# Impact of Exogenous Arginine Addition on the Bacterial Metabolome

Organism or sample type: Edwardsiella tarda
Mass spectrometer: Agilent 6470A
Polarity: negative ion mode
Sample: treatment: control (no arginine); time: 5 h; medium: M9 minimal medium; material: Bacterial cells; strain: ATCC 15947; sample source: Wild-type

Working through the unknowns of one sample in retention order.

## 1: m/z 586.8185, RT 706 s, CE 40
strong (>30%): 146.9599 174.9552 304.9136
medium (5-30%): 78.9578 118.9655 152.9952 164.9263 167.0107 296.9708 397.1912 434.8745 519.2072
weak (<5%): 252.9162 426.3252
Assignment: Reads as inorganic or metal-containing ion.

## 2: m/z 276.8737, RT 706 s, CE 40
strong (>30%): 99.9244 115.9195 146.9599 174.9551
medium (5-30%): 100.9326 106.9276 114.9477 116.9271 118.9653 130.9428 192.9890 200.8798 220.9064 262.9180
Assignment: Reads as inorganic or metal-containing ion. The spectrum may be mixed.

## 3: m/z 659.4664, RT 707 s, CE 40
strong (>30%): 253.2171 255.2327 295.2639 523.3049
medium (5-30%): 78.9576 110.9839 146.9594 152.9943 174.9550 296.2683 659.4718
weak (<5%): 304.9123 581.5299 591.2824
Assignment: Likely the lipid PA 33:1 (C36H69O8P, [M-H]-). The spectrum may be mixed.
Annotated peaks: 295.2639 C19H35O2-; 255.2327 C16H31O2-; 253.2171 C16H29O2-; 152.9943 C3H6O5P-; 110.9839 CH4O4P-; 78.9576 O3P-

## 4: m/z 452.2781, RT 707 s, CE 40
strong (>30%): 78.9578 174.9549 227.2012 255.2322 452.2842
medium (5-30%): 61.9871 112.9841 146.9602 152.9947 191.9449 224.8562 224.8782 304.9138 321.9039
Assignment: Likely the lipid LPE 16:0 (C21H44NO7P, [M-H]-). The spectrum may be mixed.
Annotated peaks: 255.2322 C16H31O2-; 227.2012 C14H27O2-; 152.9947 C3H6O5P-; 78.9578 O3P-

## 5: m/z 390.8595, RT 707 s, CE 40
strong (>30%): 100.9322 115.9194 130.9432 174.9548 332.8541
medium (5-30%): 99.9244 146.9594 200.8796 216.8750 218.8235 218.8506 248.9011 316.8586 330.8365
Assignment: Reads as inorganic or metal-containing ion.

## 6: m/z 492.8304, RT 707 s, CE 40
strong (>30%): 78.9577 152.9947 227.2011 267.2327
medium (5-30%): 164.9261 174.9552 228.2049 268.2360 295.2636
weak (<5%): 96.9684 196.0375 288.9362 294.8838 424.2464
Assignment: Reads as inorganic or metal-containing ion. A better scan would help confirm this. The spectrum may be mixed.

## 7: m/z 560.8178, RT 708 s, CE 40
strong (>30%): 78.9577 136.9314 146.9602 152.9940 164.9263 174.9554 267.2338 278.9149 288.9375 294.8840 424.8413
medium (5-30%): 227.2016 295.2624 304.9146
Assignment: Reads as inorganic or metal-containing ion.

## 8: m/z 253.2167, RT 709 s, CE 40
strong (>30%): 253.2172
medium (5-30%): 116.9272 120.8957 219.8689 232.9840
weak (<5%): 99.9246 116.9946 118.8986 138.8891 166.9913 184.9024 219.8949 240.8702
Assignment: Ion formula C16H29O2-; adduct and structure open. A better scan would help confirm this.

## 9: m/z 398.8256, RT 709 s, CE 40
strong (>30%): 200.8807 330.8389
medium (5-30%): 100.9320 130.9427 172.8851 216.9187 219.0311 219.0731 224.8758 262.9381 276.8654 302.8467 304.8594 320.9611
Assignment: Reads as inorganic or metal-containing ion.

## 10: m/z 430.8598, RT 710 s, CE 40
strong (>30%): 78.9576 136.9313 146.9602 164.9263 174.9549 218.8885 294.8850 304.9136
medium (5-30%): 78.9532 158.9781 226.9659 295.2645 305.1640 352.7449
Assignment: Reads as inorganic or metal-containing ion.

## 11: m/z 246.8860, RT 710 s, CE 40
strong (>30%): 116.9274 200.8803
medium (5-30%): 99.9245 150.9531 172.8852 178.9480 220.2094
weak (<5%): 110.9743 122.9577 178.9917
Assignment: Reads as inorganic or metal-containing ion.

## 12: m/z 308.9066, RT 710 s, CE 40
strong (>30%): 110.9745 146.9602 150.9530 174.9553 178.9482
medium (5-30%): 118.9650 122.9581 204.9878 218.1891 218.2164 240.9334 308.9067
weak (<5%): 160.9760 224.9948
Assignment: Reads as inorganic or metal-containing ion.

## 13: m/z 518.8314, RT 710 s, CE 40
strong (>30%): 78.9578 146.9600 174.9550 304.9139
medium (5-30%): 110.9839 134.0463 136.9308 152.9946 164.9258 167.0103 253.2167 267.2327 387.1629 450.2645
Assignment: Reads as inorganic or metal-containing ion. A better scan would help confirm this.

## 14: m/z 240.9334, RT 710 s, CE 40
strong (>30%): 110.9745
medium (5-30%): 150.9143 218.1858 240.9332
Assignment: Reads as inorganic or metal-containing ion.

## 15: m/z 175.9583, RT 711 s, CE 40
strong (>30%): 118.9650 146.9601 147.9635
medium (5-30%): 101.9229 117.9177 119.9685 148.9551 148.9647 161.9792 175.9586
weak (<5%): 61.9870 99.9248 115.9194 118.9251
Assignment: Reads as inorganic or metal-containing ion.

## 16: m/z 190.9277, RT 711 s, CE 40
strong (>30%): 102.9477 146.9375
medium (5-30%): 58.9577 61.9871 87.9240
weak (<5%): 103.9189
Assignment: Reads as inorganic or metal-containing ion.

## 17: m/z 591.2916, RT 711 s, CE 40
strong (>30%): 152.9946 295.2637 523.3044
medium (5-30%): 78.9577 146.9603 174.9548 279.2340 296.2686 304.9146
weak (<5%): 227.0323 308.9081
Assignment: Tentatively the lipid LPG 19:1 (C25H49O9P, [M-H+HCOONa]-). This ion alone may not settle the call.
Annotated peaks: 295.2637 C19H35O2-; 78.9577 O3P-

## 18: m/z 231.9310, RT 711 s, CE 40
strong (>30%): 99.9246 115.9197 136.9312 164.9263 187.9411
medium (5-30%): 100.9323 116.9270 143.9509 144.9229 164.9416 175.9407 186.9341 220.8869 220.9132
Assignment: Reads as inorganic or metal-containing ion.

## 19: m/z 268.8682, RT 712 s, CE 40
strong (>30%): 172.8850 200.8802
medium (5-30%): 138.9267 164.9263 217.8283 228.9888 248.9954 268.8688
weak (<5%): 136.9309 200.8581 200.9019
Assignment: Reads as inorganic or metal-containing ion. The spectrum may be mixed.

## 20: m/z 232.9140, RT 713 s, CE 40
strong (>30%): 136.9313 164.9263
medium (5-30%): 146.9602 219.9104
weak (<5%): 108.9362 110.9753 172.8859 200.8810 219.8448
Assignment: Reads as inorganic or metal-containing ion.

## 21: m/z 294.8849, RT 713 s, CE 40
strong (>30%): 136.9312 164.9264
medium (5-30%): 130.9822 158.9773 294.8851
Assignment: Reads as inorganic or metal-containing ion. The spectrum may be mixed.

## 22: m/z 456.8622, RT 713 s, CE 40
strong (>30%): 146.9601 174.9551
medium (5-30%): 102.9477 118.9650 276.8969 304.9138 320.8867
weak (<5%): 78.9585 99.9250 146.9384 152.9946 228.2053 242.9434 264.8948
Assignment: Reads as inorganic or metal-containing ion.

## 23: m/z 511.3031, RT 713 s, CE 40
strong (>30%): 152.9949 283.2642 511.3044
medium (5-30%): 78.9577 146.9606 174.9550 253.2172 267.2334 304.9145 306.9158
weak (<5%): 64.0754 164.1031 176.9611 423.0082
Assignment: Likely formula C24H49O9P ([M-H]-, ion C24H48O9P-). Class: Glycerophospholipids.
Annotated peaks: 511.3044 C24H48O9P- (precursor); 283.2642 C18H35O2-; 267.2334 C17H31O2-; 253.2172 C16H29O2-; 152.9949 C3H6O5P-; 78.9577 O3P-

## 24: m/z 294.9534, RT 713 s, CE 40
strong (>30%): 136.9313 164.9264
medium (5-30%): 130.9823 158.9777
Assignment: Reads as inorganic or metal-containing ion. The spectrum may be mixed.

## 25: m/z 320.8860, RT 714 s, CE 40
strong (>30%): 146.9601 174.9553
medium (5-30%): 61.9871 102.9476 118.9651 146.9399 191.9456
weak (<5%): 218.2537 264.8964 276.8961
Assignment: Reads as inorganic or metal-containing ion.

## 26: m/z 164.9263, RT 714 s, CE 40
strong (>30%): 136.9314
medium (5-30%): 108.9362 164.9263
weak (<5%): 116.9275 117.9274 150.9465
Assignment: Reads as inorganic or metal-containing ion.

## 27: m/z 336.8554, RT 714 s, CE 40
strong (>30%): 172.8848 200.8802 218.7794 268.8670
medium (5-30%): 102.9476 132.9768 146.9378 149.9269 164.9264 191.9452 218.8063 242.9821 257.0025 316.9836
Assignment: Reads as inorganic or metal-containing ion.

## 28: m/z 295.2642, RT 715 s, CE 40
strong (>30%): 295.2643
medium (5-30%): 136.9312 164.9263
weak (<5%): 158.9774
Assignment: Ion formula C19H35O2-; adduct and structure open.

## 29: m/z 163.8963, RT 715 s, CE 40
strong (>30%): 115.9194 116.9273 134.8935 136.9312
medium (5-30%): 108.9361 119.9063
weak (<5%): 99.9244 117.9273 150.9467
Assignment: Reads as inorganic or metal-containing ion.
